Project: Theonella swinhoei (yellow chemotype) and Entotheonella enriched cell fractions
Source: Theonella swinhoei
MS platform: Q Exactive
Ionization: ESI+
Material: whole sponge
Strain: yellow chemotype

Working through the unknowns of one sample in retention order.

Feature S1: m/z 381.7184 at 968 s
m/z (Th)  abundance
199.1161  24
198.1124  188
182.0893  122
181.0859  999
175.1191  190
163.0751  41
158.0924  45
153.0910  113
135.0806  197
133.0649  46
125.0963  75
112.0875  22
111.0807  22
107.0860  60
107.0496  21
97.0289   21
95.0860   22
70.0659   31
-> Fragments with one fitting formula: 125.0963 C8H13O+, 107.0860 C8H11+.

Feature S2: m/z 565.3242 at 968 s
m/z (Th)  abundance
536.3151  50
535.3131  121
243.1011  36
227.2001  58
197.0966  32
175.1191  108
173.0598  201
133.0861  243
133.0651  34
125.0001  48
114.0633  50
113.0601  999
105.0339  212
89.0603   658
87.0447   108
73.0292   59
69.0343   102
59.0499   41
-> Fragments with one fitting formula: 113.0601 C6H9O2+, 89.0603 C4H9O2+, 87.0447 C4H7O2+, 73.0292 C3H5O2+, 69.0343 C4H5O+. Often a marker: 89.0603 (polyethylene glycol unit); isomers are possible.

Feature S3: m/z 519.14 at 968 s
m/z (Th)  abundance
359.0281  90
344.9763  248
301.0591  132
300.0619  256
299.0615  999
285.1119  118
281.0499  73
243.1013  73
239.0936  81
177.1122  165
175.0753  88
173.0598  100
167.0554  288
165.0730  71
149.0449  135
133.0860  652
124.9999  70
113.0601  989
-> Likely metal adduct ion. A better scan would help confirm this. Confidence 0.78.
